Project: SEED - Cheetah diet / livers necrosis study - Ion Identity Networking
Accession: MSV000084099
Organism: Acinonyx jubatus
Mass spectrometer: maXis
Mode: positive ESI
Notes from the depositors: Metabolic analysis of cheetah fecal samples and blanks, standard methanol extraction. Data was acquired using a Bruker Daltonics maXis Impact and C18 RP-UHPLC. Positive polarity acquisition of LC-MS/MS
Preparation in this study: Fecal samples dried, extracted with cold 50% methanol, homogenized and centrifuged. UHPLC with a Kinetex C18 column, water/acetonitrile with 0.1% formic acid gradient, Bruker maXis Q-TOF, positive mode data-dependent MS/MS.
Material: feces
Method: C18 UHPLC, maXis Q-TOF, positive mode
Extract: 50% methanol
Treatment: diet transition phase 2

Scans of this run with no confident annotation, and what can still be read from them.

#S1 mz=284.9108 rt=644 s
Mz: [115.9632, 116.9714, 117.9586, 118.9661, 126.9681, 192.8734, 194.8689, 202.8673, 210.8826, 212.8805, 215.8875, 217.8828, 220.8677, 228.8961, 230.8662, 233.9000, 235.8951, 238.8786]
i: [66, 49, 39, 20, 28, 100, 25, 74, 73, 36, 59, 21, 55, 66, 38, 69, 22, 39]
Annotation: Reads as inorganic or metal-containing ion. (p = 0.80)

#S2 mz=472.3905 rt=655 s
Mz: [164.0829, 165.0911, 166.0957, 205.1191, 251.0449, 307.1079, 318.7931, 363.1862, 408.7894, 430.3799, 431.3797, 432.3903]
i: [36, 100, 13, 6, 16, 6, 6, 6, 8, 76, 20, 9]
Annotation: Losses from the precursor: C2H2O to 430.3799. By mass alone: 165.0911 C10H13O2+. Candidate ion formulas, none certain: C27H55NO3P+, score 0.15. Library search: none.

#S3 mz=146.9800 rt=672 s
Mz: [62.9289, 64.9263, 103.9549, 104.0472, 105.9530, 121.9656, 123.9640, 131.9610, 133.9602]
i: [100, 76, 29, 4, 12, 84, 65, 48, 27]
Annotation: Reads as inorganic or metal-containing ion. (p = 0.80)

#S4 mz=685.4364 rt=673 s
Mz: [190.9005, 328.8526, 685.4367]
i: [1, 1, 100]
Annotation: Composition C42H63NaO4P+; not identified further. This ion alone may not settle the call.

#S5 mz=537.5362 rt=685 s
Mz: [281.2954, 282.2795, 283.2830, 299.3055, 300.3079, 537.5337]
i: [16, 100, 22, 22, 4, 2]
ann: ["C18H37N2+", "C18H36NO+", null, "C18H39N2O+", null, "C34H69N2O2+ (precursor)"]
Annotation: Tentatively N-[2-(hexadecanoylamino)ethyl]hexadecanamide, CCCCCCCCCCCCCCCC(=O)NCCNC(=O)CCCCCCCCCCCCCCC or a related isomer (C34H68N2O2, [M+H]+). Likely class: Fatty Acyls. (p = 0.68).
Candidates for C34H68N2O2 [M+H]+, with the chance of each: 68% N-[2-(hexadecanoylamino)ethyl]hexadecanamide, CCCCCCCCCCCCCCCC(=O)NCCNC(=O)CCCCCCCCCCCCCCC; 32% none of these

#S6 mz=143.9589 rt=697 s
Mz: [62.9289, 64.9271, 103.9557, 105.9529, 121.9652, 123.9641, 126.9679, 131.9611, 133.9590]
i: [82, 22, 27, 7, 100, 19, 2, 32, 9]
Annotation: Reads as inorganic or metal-containing ion. (p = 0.80)

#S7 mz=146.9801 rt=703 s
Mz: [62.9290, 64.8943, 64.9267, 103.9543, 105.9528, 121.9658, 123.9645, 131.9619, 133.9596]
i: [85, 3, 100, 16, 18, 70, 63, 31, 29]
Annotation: Reads as inorganic or metal-containing ion. (p = 0.80)

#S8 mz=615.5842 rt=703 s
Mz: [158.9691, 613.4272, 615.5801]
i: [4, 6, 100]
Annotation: Reads as inorganic or metal-containing ion. A better scan would help confirm this. (p = 0.64)

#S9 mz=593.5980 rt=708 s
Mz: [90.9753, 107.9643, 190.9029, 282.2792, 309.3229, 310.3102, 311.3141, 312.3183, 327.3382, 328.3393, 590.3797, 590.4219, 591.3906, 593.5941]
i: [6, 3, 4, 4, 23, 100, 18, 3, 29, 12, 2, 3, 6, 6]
ann: [null, null, null, "C18H36NO+", null, "C20H40NO+", null, null, null, null, null, null, null, "C38H77N2O2+ (precursor)"]
Annotation: Ion formula probably C38H77N2O2+. This spectrum alone may not be enough to confirm it. (p = 0.73).
Candidates for C38H76N2O2 [M+H]+, with the chance of each: 41% CCCCCCCCCCCCCCCCCC(=O)NCCNC(=O)CCCCCCCCCCCCCCCCC; 59% none of these

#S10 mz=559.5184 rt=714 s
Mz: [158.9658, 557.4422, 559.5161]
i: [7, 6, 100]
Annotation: Reads as inorganic or metal-containing ion. A better scan would help confirm this. (p = 0.78)

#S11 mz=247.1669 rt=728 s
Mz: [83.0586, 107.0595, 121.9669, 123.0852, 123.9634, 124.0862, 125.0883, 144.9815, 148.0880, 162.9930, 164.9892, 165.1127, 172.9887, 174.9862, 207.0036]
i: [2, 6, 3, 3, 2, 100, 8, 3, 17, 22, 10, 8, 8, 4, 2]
ann: [null, "C6H7N2+", null, null, null, "C6H10N3+", null, null, null, null, null, "C8H13N4+", null, null, null]
Annotation: Ion formula probably C12H19N6+. This ion alone may not settle the call. (p = 0.89)

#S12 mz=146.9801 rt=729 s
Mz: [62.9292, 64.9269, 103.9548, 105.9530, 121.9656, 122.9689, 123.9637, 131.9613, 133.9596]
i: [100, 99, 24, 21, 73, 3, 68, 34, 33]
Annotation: Reads as inorganic or metal-containing ion. (p = 0.80)

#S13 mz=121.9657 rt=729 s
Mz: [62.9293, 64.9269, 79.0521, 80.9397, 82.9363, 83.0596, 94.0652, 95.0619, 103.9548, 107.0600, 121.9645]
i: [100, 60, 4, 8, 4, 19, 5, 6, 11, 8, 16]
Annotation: Reads as inorganic or metal-containing ion. (p = 0.80)

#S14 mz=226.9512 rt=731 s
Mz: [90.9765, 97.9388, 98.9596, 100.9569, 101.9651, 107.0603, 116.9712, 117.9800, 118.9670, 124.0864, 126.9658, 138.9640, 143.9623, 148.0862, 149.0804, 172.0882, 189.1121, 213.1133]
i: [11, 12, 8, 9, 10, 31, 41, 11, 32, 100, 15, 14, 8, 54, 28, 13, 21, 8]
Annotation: Reads as inorganic or metal-containing ion. A better scan would help confirm this. (p = 0.78)

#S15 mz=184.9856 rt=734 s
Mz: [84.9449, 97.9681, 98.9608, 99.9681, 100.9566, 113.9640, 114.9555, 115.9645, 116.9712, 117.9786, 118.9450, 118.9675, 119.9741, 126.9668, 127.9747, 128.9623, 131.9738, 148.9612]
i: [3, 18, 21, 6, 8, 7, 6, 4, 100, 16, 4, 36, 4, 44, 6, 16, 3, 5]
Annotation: Reads as inorganic or metal-containing ion. (p = 0.80)

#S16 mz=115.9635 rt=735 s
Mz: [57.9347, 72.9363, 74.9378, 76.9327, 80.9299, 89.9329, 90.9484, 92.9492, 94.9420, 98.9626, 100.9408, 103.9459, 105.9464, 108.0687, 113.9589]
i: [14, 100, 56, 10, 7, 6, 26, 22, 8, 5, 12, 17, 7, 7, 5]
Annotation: Reads as inorganic or metal-containing ion. (p = 0.80)

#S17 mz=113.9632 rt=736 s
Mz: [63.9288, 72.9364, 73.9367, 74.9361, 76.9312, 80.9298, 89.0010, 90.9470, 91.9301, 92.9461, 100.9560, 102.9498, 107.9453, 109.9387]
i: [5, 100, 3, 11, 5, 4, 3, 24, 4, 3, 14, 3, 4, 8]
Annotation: Reads as inorganic or metal-containing ion. (p = 0.80)

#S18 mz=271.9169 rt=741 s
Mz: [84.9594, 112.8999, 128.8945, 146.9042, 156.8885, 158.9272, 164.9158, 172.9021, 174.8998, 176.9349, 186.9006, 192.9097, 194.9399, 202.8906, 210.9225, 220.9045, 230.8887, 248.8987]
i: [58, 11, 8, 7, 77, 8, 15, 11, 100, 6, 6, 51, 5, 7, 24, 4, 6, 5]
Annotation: Reads as inorganic or metal-containing ion. (p = 0.80)

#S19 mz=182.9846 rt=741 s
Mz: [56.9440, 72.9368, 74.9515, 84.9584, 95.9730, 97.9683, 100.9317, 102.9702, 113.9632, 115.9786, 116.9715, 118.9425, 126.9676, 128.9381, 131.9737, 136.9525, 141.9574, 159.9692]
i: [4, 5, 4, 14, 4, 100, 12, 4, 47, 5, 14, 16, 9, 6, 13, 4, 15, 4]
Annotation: Reads as inorganic or metal-containing ion. (p = 0.80)

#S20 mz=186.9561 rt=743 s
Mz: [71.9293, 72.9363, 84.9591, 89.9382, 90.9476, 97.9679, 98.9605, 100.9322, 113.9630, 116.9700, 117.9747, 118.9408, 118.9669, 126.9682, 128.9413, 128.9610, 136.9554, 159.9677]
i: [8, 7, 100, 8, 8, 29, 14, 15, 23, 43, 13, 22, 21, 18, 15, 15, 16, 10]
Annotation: Reads as inorganic or metal-containing ion. (p = 0.80)
